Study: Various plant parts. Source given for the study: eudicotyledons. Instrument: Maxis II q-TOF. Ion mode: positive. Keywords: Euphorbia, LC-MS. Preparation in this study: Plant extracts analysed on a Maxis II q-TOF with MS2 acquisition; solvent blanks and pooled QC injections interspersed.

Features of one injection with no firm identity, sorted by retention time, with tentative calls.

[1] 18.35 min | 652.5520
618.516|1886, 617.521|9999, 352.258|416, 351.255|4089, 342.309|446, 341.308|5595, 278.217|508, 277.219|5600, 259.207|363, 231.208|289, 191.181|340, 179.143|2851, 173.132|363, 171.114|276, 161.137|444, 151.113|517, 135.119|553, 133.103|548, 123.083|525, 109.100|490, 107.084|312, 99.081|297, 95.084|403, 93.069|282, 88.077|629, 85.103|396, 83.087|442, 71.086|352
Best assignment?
Ion formula probably C39H74NO6+.
Assigned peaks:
83.087: C6H11+
151.113: C10H15O+
179.143: C12H19O+
277.219: C18H29O2+
341.308: C21H41O3+
351.255: C21H35O4+
617.521: C39H69O5+ (H2O + NH3 lost)
618.516: C38H68NO5+ (CH6O lost)

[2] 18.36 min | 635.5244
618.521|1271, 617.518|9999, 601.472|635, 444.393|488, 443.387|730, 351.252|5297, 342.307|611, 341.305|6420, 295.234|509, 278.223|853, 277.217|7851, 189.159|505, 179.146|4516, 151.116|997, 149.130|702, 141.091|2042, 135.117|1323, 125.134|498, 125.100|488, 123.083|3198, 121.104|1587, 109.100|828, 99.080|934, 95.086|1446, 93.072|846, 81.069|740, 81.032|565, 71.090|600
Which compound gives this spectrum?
Ion formula probably C39H71O6+.
Assigned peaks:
95.086: C7H11+
99.080: C6H11O+
125.134: C9H17+
141.091: C8H13O2+
277.217: C18H29O2+
341.305: C21H41O3+
351.252: C21H35O4+
617.518: C39H69O5+ (H2O lost)

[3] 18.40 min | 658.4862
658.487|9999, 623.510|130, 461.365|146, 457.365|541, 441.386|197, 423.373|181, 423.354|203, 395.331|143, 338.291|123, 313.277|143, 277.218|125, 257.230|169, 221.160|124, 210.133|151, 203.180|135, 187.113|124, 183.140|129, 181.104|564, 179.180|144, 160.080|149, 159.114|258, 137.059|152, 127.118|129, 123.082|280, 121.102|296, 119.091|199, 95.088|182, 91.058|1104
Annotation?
Small ions: 123.082 C8H11O+.

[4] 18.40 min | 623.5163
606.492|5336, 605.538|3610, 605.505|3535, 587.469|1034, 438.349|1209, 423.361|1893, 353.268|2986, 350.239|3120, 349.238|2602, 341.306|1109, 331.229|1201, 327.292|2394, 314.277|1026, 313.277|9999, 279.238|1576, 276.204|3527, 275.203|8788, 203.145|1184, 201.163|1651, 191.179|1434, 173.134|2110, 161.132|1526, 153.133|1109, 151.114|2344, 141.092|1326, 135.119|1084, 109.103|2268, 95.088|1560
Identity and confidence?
Mass differences fit NH3 to 606.492, H2O to 605.505. Small ions: 173.134 C13H17+.

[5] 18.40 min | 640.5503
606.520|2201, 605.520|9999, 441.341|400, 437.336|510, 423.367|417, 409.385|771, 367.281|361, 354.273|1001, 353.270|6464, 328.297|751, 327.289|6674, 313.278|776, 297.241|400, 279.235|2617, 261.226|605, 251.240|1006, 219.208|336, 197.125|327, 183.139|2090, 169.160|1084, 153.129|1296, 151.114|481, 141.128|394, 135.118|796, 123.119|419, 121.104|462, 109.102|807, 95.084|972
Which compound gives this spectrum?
Ion C38H74NO6+, likely [M+NH4]+ of C38H70O6; structure open. Class: Glycerolipids. Estimated probability 0.99.
Assigned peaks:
109.102: C8H13+
153.129: C10H17O+
169.160: C11H21O+
183.139: C11H19O2+
327.289: C20H39O3+
353.270: C21H37O4+
605.520: C38H69O5+ (H2O + NH3 lost)
606.520: C38H70O5+•

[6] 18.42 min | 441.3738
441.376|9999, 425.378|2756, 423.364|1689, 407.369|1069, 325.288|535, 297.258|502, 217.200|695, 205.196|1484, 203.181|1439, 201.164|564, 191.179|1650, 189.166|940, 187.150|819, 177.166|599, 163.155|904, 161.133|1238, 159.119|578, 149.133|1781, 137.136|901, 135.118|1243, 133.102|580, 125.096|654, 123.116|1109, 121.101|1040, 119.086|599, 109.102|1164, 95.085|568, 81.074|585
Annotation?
Composition C30H49O2+; not identified further. Estimated probability 1.00.
Assigned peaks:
95.085: C7H11+
109.102: C8H13+
119.086: C9H11+
125.096: C8H13O+
187.150: C14H19+
189.166: C14H21+
191.179: C14H23+
201.164: C15H21+
203.181: C15H23+
205.196: C15H25+
297.258: C22H33+
423.364: C30H47O+ (H2O lost)
441.376: C30H49O2+ precursor

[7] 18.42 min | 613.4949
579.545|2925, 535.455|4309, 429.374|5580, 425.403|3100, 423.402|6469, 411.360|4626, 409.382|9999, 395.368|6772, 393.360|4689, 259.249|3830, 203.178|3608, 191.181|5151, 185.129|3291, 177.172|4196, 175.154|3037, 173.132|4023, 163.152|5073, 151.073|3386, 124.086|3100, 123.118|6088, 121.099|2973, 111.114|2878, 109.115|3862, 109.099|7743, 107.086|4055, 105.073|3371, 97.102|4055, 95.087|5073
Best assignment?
Small ions: 107.086 C8H11+, 97.102 C7H13+, 95.087 C7H11+.

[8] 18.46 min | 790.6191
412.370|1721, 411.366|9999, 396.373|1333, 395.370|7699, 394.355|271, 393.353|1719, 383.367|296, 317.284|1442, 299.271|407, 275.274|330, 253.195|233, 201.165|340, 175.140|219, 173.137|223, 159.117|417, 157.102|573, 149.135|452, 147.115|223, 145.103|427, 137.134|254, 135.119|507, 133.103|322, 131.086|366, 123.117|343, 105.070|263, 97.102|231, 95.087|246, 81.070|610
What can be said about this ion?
Small ions: 157.102 C12H13+, 81.070 C6H9+.

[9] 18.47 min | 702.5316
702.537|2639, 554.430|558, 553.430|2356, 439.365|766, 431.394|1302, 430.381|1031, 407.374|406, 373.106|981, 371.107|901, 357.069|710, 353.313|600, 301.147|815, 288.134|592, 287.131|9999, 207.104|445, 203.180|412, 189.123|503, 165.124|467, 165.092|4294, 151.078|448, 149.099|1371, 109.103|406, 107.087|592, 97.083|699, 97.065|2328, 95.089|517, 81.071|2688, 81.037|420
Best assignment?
Small ions: 107.087 C8H11+, 81.071 C6H9+.

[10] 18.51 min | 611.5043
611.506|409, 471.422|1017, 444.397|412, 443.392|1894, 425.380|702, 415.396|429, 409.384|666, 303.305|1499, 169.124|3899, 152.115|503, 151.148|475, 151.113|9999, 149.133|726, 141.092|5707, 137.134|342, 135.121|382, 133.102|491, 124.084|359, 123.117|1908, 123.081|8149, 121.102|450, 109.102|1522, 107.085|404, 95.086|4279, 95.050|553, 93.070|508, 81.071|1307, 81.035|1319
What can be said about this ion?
Ion formula probably C40H67O4+. Estimated probability 0.81.
Assigned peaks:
81.035: C5H5O+
81.071: C6H9+
93.070: C7H9+
95.050: C6H7O+
95.086: C7H11+
107.085: C8H11+
109.102: C8H13+
123.081: C8H11O+
141.092: C8H13O2+
151.113: C10H15O+
151.148: C11H19+
169.124: C10H17O2+
303.305: C22H39+
409.384: C30H49+
415.396: C29H51O+
425.380: C30H49O+
443.392: C30H51O2+
471.422: C32H55O2+
611.506: C40H67O4+ precursor

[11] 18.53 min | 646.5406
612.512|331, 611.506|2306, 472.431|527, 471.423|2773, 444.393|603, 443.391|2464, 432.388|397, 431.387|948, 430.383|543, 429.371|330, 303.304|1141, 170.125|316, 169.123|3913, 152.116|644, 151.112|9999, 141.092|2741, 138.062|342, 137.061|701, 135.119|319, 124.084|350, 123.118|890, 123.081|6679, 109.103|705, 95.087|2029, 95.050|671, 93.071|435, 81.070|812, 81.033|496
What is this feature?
Mass differences fit H2O + NH3 to 611.506. Candidate ion formulas, none certain: C40H72NO5+ 0.77. If right, neutral C40H68O5, [M+NH4]+. Assuming C40H72NO5+: fragment formulas: 611.506 C40H67O4+, 471.423 C32H55O2+, 443.391 C30H51O2+, 303.304 C22H39+, 169.123 C10H17O2+, 151.112 C10H15O+, 141.092 C8H13O2+, 137.061 C8H9O2+, 123.081 C8H11O+, 109.103 C8H13+, 95.087 C7H11+, 95.050 C6H7O+, 93.071 C7H9+, 81.070 C6H9+, 81.033 C5H5O+.

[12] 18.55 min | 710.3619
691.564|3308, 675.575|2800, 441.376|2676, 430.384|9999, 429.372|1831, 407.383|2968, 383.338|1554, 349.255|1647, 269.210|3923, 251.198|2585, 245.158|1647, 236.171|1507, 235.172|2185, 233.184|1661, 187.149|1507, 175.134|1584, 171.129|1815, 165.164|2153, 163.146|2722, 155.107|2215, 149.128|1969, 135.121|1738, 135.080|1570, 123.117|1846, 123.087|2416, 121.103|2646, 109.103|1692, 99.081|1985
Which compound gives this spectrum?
Small ions: 165.164 C12H21+.

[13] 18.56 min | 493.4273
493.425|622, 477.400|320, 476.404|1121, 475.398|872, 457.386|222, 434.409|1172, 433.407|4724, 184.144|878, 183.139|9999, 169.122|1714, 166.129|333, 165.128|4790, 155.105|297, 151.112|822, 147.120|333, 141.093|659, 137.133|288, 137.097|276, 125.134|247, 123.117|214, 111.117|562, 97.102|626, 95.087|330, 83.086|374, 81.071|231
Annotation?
Ion formula probably C31H57O4+. Estimated probability 0.81.
Assigned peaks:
97.102: C7H13+
111.117: C8H15+
151.112: C10H15O+
165.128: C11H17O+
169.122: C10H17O2+
183.139: C11H19O2+
433.407: C29H53O2+ (C2H4O2 lost)
493.425: C31H57O4+ precursor

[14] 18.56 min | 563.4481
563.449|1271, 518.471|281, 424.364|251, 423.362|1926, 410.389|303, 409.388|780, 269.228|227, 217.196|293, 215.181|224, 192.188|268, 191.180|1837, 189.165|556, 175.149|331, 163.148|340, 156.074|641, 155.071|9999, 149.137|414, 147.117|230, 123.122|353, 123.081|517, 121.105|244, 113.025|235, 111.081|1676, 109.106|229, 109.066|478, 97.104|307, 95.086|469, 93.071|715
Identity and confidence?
Candidate ion formulas, none certain: C38H59O3+ 0.56. If right, neutral C38H58O3, [M+H]+. Assuming C38H59O3+: assigned ions: 423.362 C30H47O+, 191.180 C14H23+, 189.165 C14H21+, 155.071 C8H11O3+, 123.081 C8H11O+, 111.081 C7H11O+, 109.066 C7H9O+, 95.086 C7H11+, 93.071 C7H9+.

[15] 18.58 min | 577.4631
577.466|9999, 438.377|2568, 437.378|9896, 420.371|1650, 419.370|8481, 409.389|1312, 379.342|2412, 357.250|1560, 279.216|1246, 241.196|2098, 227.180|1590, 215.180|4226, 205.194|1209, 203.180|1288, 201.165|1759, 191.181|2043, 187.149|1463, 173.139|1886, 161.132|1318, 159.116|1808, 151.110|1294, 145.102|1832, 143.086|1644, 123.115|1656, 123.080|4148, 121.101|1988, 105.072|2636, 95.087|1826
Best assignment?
Ion formula probably C39H61O3+. This ion alone may not settle the call. Estimated probability 0.57.
Assigned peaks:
95.087: C7H11+
143.086: C11H11+
145.102: C11H13+
187.149: C14H19+
191.181: C14H23+
201.165: C15H21+
203.180: C15H23+
215.180: C16H23+
227.180: C17H23+
241.196: C18H25+
419.370: C31H47+
437.378: C31H49O+
577.466: C39H61O3+ precursor

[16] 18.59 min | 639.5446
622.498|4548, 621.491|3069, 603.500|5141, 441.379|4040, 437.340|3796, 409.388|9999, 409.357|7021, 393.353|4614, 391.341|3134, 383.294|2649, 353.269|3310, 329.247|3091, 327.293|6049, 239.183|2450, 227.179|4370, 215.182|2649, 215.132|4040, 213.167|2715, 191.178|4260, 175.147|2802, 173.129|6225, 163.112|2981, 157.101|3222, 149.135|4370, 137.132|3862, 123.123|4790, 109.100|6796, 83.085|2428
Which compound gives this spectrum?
Small ions: 157.101 C12H13+.

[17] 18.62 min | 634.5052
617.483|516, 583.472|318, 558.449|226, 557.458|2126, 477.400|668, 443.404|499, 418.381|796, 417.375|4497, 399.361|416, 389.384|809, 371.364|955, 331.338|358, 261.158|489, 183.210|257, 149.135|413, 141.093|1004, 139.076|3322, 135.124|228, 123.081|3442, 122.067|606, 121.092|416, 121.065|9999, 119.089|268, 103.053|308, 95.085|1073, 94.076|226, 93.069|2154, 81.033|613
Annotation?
Ion formula probably C38H68NO6+. Estimated probability 0.58.
Assigned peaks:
95.085: C7H11+
121.065: C8H9O+
123.081: C8H11O+
139.076: C8H11O2+
399.361: C28H47O+
417.375: C28H49O2+
557.458: C36H61O4+ (C2H7NO2 lost)
617.483: C38H65O6+ (NH3 lost)

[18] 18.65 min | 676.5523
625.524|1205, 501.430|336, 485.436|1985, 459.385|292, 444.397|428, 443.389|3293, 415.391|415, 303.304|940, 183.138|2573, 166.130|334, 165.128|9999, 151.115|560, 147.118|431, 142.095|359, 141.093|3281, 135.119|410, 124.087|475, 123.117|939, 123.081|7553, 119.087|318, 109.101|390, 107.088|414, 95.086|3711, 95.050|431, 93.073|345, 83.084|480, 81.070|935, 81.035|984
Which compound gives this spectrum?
Ion formula probably C41H74NO6+. Estimated probability 0.56.
Assigned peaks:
81.035: C5H5O+
81.070: C6H9+
95.050: C6H7O+
95.086: C7H11+
123.081: C8H11O+
141.093: C8H13O2+
165.128: C11H17O+
183.138: C11H19O2+
303.304: C22H39+
443.389: C30H51O2+
485.436: C33H57O2+

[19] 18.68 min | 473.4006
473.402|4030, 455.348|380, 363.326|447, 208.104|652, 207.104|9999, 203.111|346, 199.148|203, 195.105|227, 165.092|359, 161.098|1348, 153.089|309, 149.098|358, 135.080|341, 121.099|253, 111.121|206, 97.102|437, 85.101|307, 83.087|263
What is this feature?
Ion C31H53O3+, likely [M+H]+ of C31H52O3; structure open. A better scan would help confirm this. Estimated probability 0.79.
Possible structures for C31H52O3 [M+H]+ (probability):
docosyl 3-(4-hydroxyphenyl)prop-2-enoate, CCCCCCCCCCCCCCCCCCCCCCOC(=O)C=Cc1ccc(O)cc1, p=0.33
none of these, p=0.67
Assigned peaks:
97.102: C7H13+
207.104: C12H15O3+
363.326: C24H43O2+
473.402: C31H53O3+ precursor
